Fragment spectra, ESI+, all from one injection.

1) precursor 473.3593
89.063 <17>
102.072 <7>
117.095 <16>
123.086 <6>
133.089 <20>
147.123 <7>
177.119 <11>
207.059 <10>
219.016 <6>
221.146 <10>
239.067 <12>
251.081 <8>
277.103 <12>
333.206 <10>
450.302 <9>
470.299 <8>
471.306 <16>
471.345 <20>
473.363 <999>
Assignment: Tentative composition C30H49O4+. This scan alone may not settle the call. Retention 7.4 min.

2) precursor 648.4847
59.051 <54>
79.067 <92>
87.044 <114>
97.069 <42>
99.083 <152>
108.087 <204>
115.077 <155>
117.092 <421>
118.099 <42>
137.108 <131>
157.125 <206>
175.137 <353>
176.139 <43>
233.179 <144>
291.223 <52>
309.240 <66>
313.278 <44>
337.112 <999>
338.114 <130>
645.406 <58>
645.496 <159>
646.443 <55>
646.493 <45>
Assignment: Fragments with one fitting formula: 87.044 C4H7O2+, 59.051 C3H7O+. Retention 8.7 min.

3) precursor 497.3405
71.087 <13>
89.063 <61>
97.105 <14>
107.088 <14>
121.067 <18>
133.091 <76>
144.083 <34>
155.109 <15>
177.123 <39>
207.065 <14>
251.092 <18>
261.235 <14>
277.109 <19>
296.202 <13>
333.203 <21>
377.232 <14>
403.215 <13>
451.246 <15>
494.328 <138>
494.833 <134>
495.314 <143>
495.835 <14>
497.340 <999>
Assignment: Fragments with one fitting formula: 155.109 C9H15O2+, 71.087 C5H11+. Retention 7.2 min.

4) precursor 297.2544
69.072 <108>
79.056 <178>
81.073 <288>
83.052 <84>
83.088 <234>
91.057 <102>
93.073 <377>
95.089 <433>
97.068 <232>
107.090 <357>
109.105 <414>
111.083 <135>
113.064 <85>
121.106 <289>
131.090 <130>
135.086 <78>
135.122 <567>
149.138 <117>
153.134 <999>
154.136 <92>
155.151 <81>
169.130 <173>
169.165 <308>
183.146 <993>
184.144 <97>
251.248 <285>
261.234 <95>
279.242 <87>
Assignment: Precursor loses CH2O2 to 251.248. Fragments with one fitting formula: 79.056 C6H7+. Retention 7.1 min.

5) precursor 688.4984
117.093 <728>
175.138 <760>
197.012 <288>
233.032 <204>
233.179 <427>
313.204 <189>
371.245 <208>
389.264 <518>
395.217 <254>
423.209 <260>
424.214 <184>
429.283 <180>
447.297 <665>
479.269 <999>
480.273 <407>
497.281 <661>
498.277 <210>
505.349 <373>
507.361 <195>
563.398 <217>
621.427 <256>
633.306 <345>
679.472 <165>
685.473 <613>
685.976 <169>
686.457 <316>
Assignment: Tentative composition C37H70NO10+. Another ion of the same compound would help confirm this. Retention 8.9 min.

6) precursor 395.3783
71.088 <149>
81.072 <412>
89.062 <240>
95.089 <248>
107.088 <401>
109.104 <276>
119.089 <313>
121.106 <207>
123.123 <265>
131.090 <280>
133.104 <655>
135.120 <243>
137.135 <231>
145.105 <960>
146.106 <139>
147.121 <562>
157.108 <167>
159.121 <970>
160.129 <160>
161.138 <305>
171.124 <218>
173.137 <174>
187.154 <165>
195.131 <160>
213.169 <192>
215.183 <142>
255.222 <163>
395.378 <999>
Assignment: Fragments with one fitting formula: 107.088 C8H11+, 81.072 C6H9+. Retention 7.8 min.

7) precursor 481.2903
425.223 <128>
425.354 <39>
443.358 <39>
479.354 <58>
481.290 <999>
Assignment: Tentative composition C32H37N2O2+. This scan alone may not settle the call. Retention 8.2 min.

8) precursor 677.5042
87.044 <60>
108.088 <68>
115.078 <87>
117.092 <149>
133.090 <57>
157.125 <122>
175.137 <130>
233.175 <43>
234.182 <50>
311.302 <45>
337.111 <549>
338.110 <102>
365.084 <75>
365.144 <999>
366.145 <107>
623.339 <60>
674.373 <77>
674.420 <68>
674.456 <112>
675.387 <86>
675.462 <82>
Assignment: Tentative composition C37H70N2NaO7+. This scan alone may not settle the call. Confidence 0.65. Retention 8.9 min.
Chance of each structure for C37H70N2O7 [M+Na]+: CC(C)CCCCCCCCCCCC(=O)OC(CCCCCCCCCCCC(C)C)CC(=O)NCC(=O)NC(CO)C(=O)O (31%); other (69%)
Assigned peaks: 234.182: C13H25NNaO+; 233.175: C12H25O4+; 117.092: C6H13O2+; 87.044: C4H7O2+

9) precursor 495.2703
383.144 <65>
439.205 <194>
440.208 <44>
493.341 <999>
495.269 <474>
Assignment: The ion is C30H40O4P+. This scan alone may not settle the call. Retention 8.0 min.

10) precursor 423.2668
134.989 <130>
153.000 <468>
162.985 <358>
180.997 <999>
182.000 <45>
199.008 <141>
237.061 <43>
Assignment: Formula candidates: C23H39N2O3S+ 0.11. Retention 7.5 min.

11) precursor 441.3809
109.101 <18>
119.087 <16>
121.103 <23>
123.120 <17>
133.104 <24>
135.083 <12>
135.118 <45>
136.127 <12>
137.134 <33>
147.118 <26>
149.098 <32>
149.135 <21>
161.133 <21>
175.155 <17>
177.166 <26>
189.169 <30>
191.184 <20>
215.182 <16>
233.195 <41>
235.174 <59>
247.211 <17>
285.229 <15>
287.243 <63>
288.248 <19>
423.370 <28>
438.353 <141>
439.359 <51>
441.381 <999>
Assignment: Precursor loses H2O to 423.370. Fragments with one fitting formula: 149.135 C11H17+, 137.134 C10H17+, 135.118 C10H15+, 121.103 C9H13+. Retention 8.9 min.

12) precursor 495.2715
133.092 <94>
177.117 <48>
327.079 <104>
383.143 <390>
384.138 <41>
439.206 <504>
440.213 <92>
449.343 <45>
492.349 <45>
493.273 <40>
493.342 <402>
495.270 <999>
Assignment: [M+H]+ of C30H39O4P; best candidate, uncertain: tris(4-tert-butylphenyl) phosphate, CC(C)(C)c1ccc(OP(=O)(Oc2ccc(C(C)(C)C)cc2)Oc2ccc(C(C)(C)C)cc2)cc1. Class: Organic phosphoric acids and derivatives. Confidence 0.63. Retention 8.0 min.
Chance of each structure for C30H39O4P [M+H]+: tris(4-tert-butylphenyl) phosphate, CC(C)(C)c1ccc(OP(=O)(Oc2ccc(C(C)(C)C)cc2)Oc2ccc(C(C)(C)C)cc2)cc1 (63%); Tris(tert-butylphenyl) phosphate, CC(C)(C)c1ccccc1OP(=O)(Oc1ccccc1C(C)(C)C)Oc1ccccc1C(C)(C)C (4%); tris(3-tert-butylphenyl) phosphate, CC(C)(C)c1cccc(OP(=O)(Oc2cccc(C(C)(C)C)c2)Oc2cccc(C(C)(C)C)c2)c1 (3%); other (30%)
Assigned peaks: 495.270: precursor; 439.206: C26H32O4P+; 383.143: C22H24O4P+; 327.079: C18H16O4P+

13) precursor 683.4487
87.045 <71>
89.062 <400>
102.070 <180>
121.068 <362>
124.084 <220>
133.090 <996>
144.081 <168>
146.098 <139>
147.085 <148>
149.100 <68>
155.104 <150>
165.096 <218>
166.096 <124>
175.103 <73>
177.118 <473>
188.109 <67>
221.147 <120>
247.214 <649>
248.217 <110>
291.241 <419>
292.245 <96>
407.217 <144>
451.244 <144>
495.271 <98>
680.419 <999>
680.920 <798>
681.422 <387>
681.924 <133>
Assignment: Fragments with one fitting formula: 89.062 C4H9O2+, 87.045 C4H7O2+. Often a marker: 89.062 (polyethylene glycol unit); isomers are possible. Retention 6.9 min.

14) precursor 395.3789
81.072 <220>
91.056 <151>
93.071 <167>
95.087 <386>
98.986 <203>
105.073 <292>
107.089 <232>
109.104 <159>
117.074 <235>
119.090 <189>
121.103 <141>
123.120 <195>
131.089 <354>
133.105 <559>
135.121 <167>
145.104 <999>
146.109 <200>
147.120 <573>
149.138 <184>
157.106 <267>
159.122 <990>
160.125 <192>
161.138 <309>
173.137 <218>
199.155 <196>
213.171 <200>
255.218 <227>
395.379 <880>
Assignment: Fragments with one fitting formula: 121.103 C9H13+, 95.087 C7H11+, 93.071 C7H9+, 81.072 C6H9+. Retention 7.8 min.

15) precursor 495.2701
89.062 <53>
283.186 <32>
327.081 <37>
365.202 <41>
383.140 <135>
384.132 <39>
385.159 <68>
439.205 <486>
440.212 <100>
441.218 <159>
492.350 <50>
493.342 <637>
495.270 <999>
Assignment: Tentative composition C30H40O4P+. Class: Organic phosphoric acids and derivatives. This scan alone may not settle the call. Confidence 0.90. Retention 8.0 min.
Assigned peaks: 495.270: precursor; 441.218: C26H34O4P+; 439.205: C26H32O4P+; 385.159: C22H26O4P+; 383.140: C22H24O4P+; 327.081: C18H16O4P+

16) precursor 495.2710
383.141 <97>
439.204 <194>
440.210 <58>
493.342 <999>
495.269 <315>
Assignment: The ion is C30H40O4P+. This scan alone may not settle the call. Much of the strong signal is not assigned to this ion. Retention 8.0 min.

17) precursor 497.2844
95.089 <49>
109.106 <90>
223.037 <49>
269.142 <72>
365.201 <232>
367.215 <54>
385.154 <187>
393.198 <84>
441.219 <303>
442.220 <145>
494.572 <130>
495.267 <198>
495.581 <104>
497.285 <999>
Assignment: Likely formula C28H43O4P ([M+Na]+, ion C28H43NaO4P+). Class: Organic phosphoric acids and derivatives. Another ion of the same compound would help confirm this. Confidence 0.86. Retention 8.2 min.
Assigned peaks: 497.285: precursor; 441.219: C24H35NaO4P+; 385.154: C20H27NaO4P+

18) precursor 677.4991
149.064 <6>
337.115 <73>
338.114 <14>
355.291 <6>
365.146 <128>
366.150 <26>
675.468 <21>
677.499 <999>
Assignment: Tentative composition C40H69O8+. Another ion of the same compound would help confirm this. Retention 7.7 min.

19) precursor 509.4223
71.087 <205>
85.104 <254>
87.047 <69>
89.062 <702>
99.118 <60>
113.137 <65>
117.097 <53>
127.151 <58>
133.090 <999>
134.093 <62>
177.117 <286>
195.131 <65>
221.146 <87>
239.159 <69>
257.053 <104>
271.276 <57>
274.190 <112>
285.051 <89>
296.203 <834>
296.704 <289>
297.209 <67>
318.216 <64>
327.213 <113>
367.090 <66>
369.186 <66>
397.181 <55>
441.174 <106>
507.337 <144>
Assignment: Fragments with one fitting formula: 99.118 C7H15+, 71.087 C5H11+. Retention 7.5 min.

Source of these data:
Source: Homo sapiens
Acquired on: maXis
Preparation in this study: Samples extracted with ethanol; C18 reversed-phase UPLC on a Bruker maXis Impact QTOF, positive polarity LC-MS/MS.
Method: C18 RP-UPLC maXis Impact positive mode
Clinical group: healthy late preterm infant
Material: skin swab
Keywords: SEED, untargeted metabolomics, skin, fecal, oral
